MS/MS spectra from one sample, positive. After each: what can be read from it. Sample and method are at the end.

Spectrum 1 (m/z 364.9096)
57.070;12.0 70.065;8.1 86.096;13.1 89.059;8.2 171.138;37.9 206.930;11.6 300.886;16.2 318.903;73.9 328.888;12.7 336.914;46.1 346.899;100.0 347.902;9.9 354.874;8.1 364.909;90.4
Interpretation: Reads as inorganic or metal-containing ion. RT 2.0 min.

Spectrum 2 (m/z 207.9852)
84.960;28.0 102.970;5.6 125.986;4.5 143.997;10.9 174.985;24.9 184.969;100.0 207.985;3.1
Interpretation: Reads as inorganic or metal-containing ion. RT 2.0 min.

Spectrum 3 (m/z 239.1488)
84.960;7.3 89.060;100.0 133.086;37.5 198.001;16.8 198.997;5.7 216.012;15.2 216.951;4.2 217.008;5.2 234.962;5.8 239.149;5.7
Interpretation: [M+H]+ of C10H22O6, probably pentaethylene glycol, OCCOCCOCCOCCOCCO. Likely class: Organooxygen compounds. A better scan would help confirm this. RT 2.0 min.
Ranked candidates for C10H22O6 [M+H]+: pentaethylene glycol, OCCOCCOCCOCCOCCO, p=0.81; not listed, p=0.19
Peak formulas, by exact mass: 239.149 C10H23O6+ (precursor); 133.086 C6H13O3+ (*CCOCCOCCO); 89.060 C4H9O2+ (*CCOCCO)

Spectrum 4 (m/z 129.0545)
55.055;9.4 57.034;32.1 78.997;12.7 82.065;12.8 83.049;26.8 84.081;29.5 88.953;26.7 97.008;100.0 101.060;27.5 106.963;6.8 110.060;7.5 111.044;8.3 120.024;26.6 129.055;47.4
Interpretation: Neutral losses: CO to 101.060, CH2O2 to 83.049. Fragments with one fitting formula: 111.044 C6H7O2+, 101.060 C5H9O2+, 83.049 C5H7O+, 57.034 C3H5O+, 55.055 C4H7+. No confident formula. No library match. RT 2.0 min.

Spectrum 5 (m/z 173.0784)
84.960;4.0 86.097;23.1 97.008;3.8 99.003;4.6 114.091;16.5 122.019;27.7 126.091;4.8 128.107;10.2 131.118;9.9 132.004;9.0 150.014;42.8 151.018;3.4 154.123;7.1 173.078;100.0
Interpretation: No confident formula. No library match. RT 2.0 min.

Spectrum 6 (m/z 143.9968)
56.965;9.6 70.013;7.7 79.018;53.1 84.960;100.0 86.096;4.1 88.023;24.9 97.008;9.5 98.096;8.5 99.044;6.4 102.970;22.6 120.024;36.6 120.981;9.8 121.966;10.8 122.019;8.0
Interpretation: Reads as inorganic or metal-containing ion. A better scan would help confirm this. RT 2.0 min.

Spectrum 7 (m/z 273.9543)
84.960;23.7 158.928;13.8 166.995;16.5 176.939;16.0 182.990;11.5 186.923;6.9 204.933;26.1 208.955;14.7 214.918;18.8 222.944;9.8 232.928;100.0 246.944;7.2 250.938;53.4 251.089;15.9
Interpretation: Reads as inorganic or metal-containing ion. RT 2.1 min.

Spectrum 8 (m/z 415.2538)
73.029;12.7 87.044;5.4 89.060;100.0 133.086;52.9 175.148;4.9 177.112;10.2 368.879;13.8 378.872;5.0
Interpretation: Likely Nonaethylene glycol, OCCOCCOCCOCCOCCOCCOCCOCCOCCO or a close isomer (C18H38O10, [M+H]+). Likely class: Organooxygen compounds. RT 2.1 min.
Ranked candidates for C18H38O10 [M+H]+: Nonaethylene glycol, OCCOCCOCCOCCOCCOCCOCCOCCOCCO, p=0.43; not listed, p=0.57
Peak formulas, by exact mass: 177.112 C8H17O4+; 175.148 C13H19+; 133.086 C6H13O3+; 89.060 C4H9O2+; 87.044 C4H7O2+; 73.029 C3H5O2+

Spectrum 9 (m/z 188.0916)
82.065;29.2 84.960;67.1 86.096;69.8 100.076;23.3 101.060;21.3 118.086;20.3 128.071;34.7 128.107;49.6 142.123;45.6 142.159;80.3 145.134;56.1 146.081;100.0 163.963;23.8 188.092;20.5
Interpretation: Tentative composition C8H14NO4+. RT 2.1 min.

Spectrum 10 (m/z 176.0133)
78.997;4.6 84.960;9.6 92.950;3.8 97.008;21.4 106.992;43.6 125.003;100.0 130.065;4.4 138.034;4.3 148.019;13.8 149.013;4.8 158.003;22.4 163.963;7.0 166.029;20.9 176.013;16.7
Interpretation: Reads as calcium adduct ion (CaC6H6N3O+). RT 2.1 min.

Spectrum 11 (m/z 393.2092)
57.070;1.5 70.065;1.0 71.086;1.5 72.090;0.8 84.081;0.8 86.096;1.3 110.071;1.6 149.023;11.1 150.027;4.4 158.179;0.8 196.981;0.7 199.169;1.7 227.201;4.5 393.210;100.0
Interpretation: Fragments with one fitting formula: 86.096 C5H12N+, 84.081 C5H10N+, 71.086 C5H11+, 70.065 C4H8N+, 57.070 C4H9+. No confident formula. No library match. RT 2.1 min.

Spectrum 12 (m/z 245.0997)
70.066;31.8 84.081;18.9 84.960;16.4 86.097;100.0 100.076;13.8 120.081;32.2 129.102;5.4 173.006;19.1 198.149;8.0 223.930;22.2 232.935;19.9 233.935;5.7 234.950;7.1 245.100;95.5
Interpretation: Tentative composition C14H14NO3+. What was isolated is the M+1 isotope of that ion. RT 2.1 min.

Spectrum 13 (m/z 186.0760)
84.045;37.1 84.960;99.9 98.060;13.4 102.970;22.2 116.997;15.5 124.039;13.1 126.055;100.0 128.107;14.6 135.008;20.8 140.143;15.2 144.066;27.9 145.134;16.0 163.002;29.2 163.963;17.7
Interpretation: Ion formula C8H12NO4+; adduct and structure open. Some main peaks are unassigned, so the spectrum may be mixed. RT 2.1 min.

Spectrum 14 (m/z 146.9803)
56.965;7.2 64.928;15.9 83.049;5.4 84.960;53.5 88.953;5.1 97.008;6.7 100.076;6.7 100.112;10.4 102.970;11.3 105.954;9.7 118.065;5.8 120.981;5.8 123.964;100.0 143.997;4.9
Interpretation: Reads as inorganic or metal-containing ion. RT 2.1 min.

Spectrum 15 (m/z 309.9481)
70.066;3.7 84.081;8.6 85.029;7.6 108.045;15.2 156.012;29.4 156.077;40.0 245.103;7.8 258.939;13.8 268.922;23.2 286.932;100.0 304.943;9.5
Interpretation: Reads as inorganic or metal-containing ion. RT 2.1 min.

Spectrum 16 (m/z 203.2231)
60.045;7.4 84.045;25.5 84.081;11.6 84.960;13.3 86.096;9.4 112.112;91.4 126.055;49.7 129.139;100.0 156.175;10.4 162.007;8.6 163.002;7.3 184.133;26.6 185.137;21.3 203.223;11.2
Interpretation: Likely Spermine, NCCCNCCCCNCCCN or a close isomer (C10H26N4, [M+H]+). Some main peaks are unassigned, so the spectrum may be mixed. RT 2.1 min.

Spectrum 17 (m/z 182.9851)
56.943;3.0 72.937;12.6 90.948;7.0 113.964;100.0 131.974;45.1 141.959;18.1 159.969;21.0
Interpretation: Reads as inorganic or metal-containing ion. RT 2.1 min.

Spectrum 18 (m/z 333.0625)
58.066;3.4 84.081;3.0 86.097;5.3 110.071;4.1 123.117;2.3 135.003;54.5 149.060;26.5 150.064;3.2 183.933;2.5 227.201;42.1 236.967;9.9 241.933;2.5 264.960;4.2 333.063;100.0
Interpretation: Ion formula C12H14N4NaO4S+; adduct and structure open. This ion alone may not settle the call. RT 2.2 min.

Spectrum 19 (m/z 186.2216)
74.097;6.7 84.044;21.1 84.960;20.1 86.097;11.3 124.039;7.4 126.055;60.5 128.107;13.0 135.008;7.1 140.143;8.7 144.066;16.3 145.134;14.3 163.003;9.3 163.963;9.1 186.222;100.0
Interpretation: Tentative composition C12H28N+. Some main peaks are unassigned, so the spectrum may be mixed. RT 2.2 min.

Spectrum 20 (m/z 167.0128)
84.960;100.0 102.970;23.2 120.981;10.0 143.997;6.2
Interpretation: Reads as inorganic or metal-containing ion. RT 2.2 min.

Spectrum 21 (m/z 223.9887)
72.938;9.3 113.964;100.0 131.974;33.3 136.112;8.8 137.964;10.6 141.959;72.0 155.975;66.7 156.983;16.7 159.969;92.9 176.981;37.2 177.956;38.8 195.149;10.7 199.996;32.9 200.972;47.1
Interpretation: Reads as inorganic or metal-containing ion. RT 2.2 min.

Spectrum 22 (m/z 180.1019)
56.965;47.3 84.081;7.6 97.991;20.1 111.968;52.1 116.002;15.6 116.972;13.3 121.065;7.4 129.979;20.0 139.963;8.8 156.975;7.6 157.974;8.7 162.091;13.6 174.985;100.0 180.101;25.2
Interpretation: C10H14NO2+; most likely C10H13NO2 as [M+H]+. No structure assigned. Some main peaks are unassigned, so the spectrum may be mixed. RT 2.2 min.

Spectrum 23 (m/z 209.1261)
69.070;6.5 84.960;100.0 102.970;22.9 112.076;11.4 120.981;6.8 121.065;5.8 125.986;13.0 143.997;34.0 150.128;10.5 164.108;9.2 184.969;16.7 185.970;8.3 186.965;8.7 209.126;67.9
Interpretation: Ion formula C9H18N2NaO2+; adduct and structure open. This ion alone may not settle the call. Some main peaks are unassigned, so the spectrum may be mixed. RT 2.3 min.

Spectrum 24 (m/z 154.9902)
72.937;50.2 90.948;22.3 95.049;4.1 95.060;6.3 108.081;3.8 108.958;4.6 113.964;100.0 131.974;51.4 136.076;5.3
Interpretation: Reads as inorganic or metal-containing ion. RT 2.3 min.

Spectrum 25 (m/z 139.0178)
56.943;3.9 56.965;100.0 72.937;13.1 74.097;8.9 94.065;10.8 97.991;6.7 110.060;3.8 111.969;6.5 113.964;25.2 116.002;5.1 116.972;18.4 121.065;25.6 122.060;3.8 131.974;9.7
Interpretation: Reads as inorganic or metal-containing ion. A better scan would help confirm this. RT 2.3 min.

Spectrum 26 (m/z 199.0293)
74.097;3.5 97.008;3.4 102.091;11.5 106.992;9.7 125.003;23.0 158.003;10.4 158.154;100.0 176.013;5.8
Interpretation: No confident formula. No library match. RT 2.3 min.

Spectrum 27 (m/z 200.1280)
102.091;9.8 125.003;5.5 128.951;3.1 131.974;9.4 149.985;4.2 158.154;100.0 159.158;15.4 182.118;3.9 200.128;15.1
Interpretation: Ion formula C10H18NO3+; adduct and structure open. Some main peaks are unassigned, so the spectrum may be mixed. RT 2.3 min.

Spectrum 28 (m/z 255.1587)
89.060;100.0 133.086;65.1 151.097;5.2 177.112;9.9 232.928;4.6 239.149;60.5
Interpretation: C14H23O4+; most likely C14H22O4 as [M+H]+. No structure assigned. A better scan would help confirm this. RT 2.3 min.
Peak formulas, by exact mass: 151.097 C6H15O4+

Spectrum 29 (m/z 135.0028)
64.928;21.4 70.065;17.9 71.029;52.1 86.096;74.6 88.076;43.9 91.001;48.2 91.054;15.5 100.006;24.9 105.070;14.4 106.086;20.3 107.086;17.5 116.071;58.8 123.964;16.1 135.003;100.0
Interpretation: No confident formula. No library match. RT 2.4 min.

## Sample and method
Instrument: Q Exactive
Study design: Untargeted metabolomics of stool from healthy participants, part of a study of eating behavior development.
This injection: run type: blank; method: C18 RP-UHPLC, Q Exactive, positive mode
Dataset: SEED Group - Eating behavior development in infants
Keywords: Metabolomics
Accession: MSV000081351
